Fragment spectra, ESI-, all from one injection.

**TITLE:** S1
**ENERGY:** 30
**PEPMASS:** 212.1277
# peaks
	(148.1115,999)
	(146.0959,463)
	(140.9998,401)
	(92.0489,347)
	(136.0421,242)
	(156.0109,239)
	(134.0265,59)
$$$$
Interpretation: Precursor loses CH2O2 + H2O to 148.1115. The spectrum may be mixed. It comes off at 233 s.

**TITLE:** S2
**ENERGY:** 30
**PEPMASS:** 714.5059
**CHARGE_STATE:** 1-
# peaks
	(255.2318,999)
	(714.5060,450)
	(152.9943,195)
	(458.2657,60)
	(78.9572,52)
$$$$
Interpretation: Fragment formulas: 458.2657 C23H41NO6P-, 255.2318 C16H31O2-, 152.9943 C3H6O5P-. Ion C39H73NO8P-, likely [M-H]- of C39H74NO8P; structure open. Confidence 0.99. It comes off at 234 s.
Ranked candidates for C39H74NO8P [M-H]-: LNAPE 16:0/N-18:2, CCCCCC=CCC=CCCCCCCCC(=O)NCCOP(=O)(O)OCC(O)COC(=O)CCCCCCCCCCCCCCC, p=17%; CCCC=CCC=CCCCCCCCC(=O)NCCOP(=O)(O)OCC(O)COC(=O)CCCCCCCCCCCCCCCCC, p=4%; CCCCC=CCC=CCCCCCCCC(=O)NCCOP(=O)(O)OCC(O)COC(=O)CCCCCCCCCCCCCCCC, p=4%; CCCCCCC=CCC=CCCCCCCCC(=O)NCCOP(=O)(O)OCC(O)COC(=O)CCCCCCCCCCCCCC, p=4%; other, p=71%

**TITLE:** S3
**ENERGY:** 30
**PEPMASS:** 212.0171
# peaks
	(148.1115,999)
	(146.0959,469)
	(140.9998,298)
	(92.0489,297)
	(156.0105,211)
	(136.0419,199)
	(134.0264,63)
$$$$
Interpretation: Unknown. The spectrum may be mixed. It comes off at 234 s.

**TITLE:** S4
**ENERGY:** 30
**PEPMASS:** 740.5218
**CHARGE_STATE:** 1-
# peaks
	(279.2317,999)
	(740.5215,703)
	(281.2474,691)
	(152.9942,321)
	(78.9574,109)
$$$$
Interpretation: Tentatively the lipid PE 36:3 (C41H76NO8P, [M-H]-). Confidence 0.55. It comes off at 235 s.

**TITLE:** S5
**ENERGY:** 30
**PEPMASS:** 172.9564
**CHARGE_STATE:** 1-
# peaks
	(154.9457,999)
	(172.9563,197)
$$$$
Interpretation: Precursor loses H2O to 154.9457. Best ion formula, uncertain: C7H3Cl2O-. May be an in-source fragment. Confidence 0.83. It comes off at 235 s.

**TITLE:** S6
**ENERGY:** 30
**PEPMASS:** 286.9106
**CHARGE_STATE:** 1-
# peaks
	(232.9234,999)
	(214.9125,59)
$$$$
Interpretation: Likely metal adduct ion. Confidence 0.62. It comes off at 235 s.

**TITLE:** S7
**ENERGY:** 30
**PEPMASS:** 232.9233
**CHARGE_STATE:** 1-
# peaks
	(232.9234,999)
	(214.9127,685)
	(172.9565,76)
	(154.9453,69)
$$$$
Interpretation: Likely inorganic or metal-containing ion. Confidence 0.80. It comes off at 235 s.

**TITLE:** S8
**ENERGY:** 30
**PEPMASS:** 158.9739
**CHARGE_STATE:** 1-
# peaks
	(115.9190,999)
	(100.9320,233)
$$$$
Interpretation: Likely inorganic or metal-containing ion. Confidence 0.80. It comes off at 235 s.

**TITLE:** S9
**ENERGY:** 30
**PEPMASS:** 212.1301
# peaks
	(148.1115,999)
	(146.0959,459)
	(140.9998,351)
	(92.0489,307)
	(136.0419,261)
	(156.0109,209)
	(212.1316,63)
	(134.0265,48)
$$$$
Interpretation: No confident match or formula. The spectrum may be mixed. It comes off at 235 s.

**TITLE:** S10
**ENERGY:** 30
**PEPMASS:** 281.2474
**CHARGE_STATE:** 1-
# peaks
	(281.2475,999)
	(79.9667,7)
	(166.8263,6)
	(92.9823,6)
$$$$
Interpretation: Best ion formula, uncertain: C18H33O2-. May be an in-source fragment. It comes off at 235 s.

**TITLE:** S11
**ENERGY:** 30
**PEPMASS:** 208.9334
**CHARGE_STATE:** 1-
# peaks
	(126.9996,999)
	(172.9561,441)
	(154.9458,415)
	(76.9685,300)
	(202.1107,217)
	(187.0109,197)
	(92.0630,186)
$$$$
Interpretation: Precursor loses HCl to 172.9561. Best ion formula, uncertain: C7H4Cl3O-. This scan alone may not settle the call. Much of the strong signal is not assigned to this ion. It comes off at 235 s.

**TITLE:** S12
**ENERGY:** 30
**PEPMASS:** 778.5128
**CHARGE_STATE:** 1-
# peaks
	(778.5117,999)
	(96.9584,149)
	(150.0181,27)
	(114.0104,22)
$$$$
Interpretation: Fragment formulas: 150.0181 C7H4NO3-, 96.9584 HO4S-. Probably SHexCer 34:1;O2, C40H77NO11S, as [M-H]-. Confidence 0.81. It comes off at 236 s.

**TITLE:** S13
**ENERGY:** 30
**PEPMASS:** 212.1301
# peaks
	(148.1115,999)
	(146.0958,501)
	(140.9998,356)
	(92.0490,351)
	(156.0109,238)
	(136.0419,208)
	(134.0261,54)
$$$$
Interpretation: Unknown. The spectrum may be mixed. It comes off at 236 s.

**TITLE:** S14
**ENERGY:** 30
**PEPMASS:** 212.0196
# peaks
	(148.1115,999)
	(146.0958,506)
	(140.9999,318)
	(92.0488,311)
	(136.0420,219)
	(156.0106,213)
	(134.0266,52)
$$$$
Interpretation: Not annotated. The spectrum may be mixed. It comes off at 236 s.

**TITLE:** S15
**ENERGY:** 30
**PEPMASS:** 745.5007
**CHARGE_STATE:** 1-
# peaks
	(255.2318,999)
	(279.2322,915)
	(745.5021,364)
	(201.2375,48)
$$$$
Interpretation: Best ion formula, uncertain: C40H74O10P-. It comes off at 236 s.

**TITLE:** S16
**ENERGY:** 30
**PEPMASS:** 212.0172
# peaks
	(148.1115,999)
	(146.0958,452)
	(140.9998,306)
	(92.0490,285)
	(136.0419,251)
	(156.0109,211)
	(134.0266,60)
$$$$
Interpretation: No confident match or formula. The spectrum may be mixed. It comes off at 236 s.

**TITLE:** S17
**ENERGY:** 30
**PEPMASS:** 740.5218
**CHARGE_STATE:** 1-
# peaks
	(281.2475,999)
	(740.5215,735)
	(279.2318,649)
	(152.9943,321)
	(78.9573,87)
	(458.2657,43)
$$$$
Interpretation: Assigned ions: 458.2657 C23H41NO6P-, 281.2475 C18H33O2-, 279.2318 C18H31O2-, 152.9943 C3H6O5P-. Tentatively the lipid PE 36:3 (C41H76NO8P, [M-H]-). Confidence 0.55. It comes off at 237 s.

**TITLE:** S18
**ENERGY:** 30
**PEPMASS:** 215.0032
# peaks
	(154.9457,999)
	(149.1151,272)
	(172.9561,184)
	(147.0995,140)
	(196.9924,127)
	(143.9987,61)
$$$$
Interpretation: Ranked ion formulas (unconfirmed): C8H8ClN2OS- 0.43; C7H8N2O2PS- 0.08. The spectrum may be mixed. It comes off at 237 s.

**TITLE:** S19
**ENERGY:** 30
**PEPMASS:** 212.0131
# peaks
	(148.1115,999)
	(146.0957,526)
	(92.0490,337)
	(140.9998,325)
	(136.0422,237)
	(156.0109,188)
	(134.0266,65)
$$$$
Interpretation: Not annotated. The spectrum may be mixed. It comes off at 237 s.

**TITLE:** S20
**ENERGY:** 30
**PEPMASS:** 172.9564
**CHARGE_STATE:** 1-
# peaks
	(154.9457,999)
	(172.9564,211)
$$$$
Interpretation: Precursor loses H2O to 154.9457. Best ion formula, uncertain: C7H3Cl2O-. May be an in-source fragment. Confidence 0.83. It comes off at 237 s.

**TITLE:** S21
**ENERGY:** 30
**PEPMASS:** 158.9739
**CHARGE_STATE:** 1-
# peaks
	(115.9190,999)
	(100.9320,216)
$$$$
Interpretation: Likely inorganic or metal-containing ion. Confidence 0.80. It comes off at 238 s.

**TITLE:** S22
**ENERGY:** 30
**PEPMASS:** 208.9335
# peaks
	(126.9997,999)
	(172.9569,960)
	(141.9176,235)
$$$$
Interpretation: Precursor loses HCl to 172.9569. Best ion formula, uncertain: C7H4Cl3O-. This scan alone may not settle the call. It comes off at 238 s.

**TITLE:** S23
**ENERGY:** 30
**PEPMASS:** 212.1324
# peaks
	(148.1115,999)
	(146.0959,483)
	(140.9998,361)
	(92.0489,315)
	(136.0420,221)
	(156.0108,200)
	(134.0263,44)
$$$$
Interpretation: Not annotated. The spectrum may be mixed. It comes off at 238 s.

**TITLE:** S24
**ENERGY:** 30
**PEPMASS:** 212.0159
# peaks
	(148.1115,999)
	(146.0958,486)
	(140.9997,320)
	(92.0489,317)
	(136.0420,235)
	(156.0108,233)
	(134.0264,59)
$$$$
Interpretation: No confident match or formula. The spectrum may be mixed. It comes off at 239 s.

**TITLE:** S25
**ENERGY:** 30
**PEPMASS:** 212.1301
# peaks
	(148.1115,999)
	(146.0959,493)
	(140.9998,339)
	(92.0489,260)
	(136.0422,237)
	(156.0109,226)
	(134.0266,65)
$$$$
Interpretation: Not annotated. The spectrum may be mixed. It comes off at 239 s.

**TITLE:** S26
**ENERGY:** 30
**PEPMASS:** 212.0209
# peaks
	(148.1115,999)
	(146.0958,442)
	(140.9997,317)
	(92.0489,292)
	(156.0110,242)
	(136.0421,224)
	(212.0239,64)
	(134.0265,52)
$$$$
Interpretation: No confident match or formula. The spectrum may be mixed. It comes off at 239 s.

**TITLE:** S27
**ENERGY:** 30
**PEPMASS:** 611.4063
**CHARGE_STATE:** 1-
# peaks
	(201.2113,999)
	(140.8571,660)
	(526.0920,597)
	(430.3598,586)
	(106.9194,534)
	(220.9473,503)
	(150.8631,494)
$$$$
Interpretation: Best ion formula, uncertain: C35H60ClO6-. This ion alone may not settle the call. Much of the strong signal is not assigned to this ion. It comes off at 239 s.

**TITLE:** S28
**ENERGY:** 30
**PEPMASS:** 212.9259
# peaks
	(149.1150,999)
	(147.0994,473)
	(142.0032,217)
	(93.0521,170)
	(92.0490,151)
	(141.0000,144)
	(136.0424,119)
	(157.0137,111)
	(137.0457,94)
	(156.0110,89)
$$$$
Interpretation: Unassigned. The spectrum may be mixed. It comes off at 239 s.

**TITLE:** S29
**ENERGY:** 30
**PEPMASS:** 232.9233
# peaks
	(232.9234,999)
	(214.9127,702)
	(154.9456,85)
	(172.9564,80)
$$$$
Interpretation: Likely inorganic or metal-containing ion. Confidence 0.80. It comes off at 240 s.

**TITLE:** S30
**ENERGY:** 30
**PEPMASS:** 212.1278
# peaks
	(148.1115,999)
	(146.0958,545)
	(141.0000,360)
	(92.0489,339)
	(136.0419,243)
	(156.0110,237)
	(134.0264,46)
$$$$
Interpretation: Precursor loses CH2O2 + H2O to 148.1115. The spectrum may be mixed. It comes off at 240 s.

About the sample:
Source: Homo sapiens
Mass spectrometer: Thermo Q Exactive Plus Orbitrap
Preparation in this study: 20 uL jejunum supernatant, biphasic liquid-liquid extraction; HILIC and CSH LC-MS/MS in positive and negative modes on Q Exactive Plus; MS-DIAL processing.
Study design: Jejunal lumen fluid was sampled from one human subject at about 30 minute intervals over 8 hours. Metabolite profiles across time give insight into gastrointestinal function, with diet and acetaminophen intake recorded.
Sample: material: jejunum lumen supernatant; method: CSH, negative mode; time: time point 11; factor: Time point 11
Data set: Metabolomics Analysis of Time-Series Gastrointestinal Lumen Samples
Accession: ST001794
